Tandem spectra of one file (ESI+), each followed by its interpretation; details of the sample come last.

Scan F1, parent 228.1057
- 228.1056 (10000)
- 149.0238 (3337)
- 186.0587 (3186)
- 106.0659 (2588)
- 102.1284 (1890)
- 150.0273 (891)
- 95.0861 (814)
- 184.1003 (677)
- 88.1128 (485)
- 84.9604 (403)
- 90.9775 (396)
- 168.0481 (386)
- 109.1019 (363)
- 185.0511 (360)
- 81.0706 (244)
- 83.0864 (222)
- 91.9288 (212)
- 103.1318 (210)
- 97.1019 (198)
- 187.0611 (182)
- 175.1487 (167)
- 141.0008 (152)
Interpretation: Best ion formula, uncertain: C11H18NO2S+. This spectrum alone may not be enough to confirm it. Eluted at 1082 s.
Peak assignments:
- 228.1056 = C11H18NO2S+ (precursor)
- 186.0587 = C8H12NO2S+ loss of C3H6
- 168.0481 = C8H10NOS+ loss of C3H8O
- 141.0008 = C6H5O2S+ loss of C5H13N
- 109.1019 = C8H13+ loss of C3H5NO2S
- 106.0659 = C7H8N+ loss of C4H10O2S
- 97.1019 = C7H13+ loss of C4H5NO2S
- 95.0861 = C7H11+ loss of C4H7NO2S
- 88.1128 = C5H14N+ loss of C6H4O2S
- 83.0864 = C6H11+ loss of C5H7NO2S
- 81.0706 = C6H9+ loss of C5H9NO2S

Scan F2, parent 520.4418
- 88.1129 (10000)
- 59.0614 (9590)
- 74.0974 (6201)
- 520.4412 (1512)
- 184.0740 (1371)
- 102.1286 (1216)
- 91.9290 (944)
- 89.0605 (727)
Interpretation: Fragments with one fitting formula: 102.1286 C6H16N+, 89.0605 C4H9O2+, 88.1129 C5H14N+, 74.0974 C4H12N+, 59.0614 C2H7N2+. Eluted at 1083 s.

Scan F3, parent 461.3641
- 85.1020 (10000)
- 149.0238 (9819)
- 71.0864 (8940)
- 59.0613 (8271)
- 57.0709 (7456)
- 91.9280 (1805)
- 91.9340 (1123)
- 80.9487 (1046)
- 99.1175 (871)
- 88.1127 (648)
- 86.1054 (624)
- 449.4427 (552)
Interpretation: [M+H]+ of C29H48O4; a weak lead is CC(C)CCCCCCCCOC(=O)c1ccccc1C(=O)OCCCCCCCC(C)C or something close to it. Class: Benzene and substituted derivatives. Eluted at 1083 s.
Peak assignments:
- 149.0238 = C8H5O3+
- 99.1175 = C7H15+
- 85.1020 = C6H13+
- 71.0864 = C5H11+
- 57.0709 = C4H9+
Chance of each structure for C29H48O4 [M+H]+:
- CC(C)CCCCCCCCOC(=O)c1ccccc1C(=O)OCCCCCCCC(C)C (0.08)
- 1-O-decyl 2-O-undecyl benzene-1,2-dicarboxylate, CCCCCCCCCCCOC(=O)c1ccccc1C(=O)OCCCCCCCCCC (0.08)
- CC(C)CCCCCCCCCCOC(=O)c1ccccc1C(=O)OCCCCCC(C)C (0.05)
- 1-O-decyl 2-O-(9-methyldecyl) benzene-1,2-dicarboxylate, CCCCCCCCCCOC(=O)c1ccccc1C(=O)OCCCCCCCCC(C)C (0.04)
- 2-O-(8-methylnonyl) 1-O-undecyl benzene-1,2-dicarboxylate, CCCCCCCCCCCOC(=O)c1ccccc1C(=O)OCCCCCCCC(C)C (0.03)
- not listed (0.72)

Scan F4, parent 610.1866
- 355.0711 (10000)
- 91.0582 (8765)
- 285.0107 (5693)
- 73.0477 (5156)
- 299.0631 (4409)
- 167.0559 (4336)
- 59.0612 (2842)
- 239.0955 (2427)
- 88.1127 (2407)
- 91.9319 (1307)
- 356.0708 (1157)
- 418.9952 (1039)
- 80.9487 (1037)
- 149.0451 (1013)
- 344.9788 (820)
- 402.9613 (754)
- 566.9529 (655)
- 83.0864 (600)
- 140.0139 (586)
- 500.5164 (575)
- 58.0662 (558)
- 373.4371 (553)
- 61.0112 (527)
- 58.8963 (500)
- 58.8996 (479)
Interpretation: Likely siloxane background ion. Eluted at 1083 s.

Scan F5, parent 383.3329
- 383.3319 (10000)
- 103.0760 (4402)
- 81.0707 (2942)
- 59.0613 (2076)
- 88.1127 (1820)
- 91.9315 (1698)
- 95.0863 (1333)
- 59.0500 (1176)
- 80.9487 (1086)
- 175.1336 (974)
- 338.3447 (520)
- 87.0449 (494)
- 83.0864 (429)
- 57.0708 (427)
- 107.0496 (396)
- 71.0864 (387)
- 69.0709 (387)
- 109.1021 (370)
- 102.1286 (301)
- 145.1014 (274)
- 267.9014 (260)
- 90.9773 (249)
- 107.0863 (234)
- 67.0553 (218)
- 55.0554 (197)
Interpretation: Fragments with one fitting formula: 109.1021 C8H13+, 107.0863 C8H11+, 102.1286 C6H16N+, 95.0863 C7H11+, 88.1127 C5H14N+, 87.0449 C4H7O2+, 83.0864 C6H11+, 81.0707 C6H9+, 71.0864 C5H11+, 69.0709 C5H9+, 59.0613 C2H7N2+, 59.0500 C3H7O+, 57.0708 C4H9+. Eluted at 1088 s.

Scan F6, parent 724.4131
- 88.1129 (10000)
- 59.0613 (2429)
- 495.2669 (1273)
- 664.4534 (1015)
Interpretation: Fragments with one fitting formula: 88.1129 C5H14N+, 59.0613 C2H7N2+. Eluted at 1088 s.

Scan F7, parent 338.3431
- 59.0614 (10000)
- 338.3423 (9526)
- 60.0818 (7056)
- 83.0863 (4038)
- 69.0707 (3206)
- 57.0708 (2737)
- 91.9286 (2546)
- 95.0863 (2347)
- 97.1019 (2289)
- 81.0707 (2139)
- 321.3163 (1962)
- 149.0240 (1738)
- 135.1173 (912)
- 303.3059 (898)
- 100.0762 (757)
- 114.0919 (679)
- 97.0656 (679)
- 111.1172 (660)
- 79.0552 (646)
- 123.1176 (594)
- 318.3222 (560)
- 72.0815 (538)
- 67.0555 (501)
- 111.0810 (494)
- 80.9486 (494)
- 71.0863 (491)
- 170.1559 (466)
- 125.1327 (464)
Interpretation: Likely formula C22H43NO ([M+H]+, ion C22H44NO+). Eluted at 1089 s.
Peak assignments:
- 338.3423 = C22H44NO+ (precursor)
- 321.3163 = C22H41O+ loss of NH3
- 303.3059 = C22H39+ loss of H2O + NH3
- 170.1559 = C10H20NO+ loss of C12H24
- 135.1173 = C10H15+
- 125.1327 = C9H17+
- 123.1176 = C9H15+
- 114.0919 = C6H12NO+
- 111.1172 = C8H15+
- 111.0810 = C7H11O+
- 100.0762 = C5H10NO+
- 97.1019 = C7H13+
- 97.0656 = C6H9O+
- 95.0863 = C7H11+
- 83.0863 = C6H11+
- 81.0707 = C6H9+
- 79.0552 = C6H7+
- 72.0815 = C4H10N+
- 71.0863 = C5H11+
- 69.0707 = C5H9+
- 67.0555 = C5H7+
- 60.0818 = C3H10N+
- 57.0708 = C4H9+

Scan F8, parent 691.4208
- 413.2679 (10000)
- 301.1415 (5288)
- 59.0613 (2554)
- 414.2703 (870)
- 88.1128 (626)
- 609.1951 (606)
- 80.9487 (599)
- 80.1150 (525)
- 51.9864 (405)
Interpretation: Likely formula C40H60O8 ([M+Na]+, ion C40H60NaO8+). A better scan would help confirm this. Eluted at 1090 s.
Peak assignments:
- 301.1415 = C16H22NaO4+
Chance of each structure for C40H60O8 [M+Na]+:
- CCC(C)C(=O)c1c(O)c(CC=C(C)C)c(O)c(C(CCCCC(C)C)c2c(O)c(CC=C(C)C)c(O)c(C(O)C(C)CC)c2O)c1O (in silico) (0.13)
- not listed (0.87)

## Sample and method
Organism or sample type: Homo sapiens
Acquired on: Q-Exactive
Preparation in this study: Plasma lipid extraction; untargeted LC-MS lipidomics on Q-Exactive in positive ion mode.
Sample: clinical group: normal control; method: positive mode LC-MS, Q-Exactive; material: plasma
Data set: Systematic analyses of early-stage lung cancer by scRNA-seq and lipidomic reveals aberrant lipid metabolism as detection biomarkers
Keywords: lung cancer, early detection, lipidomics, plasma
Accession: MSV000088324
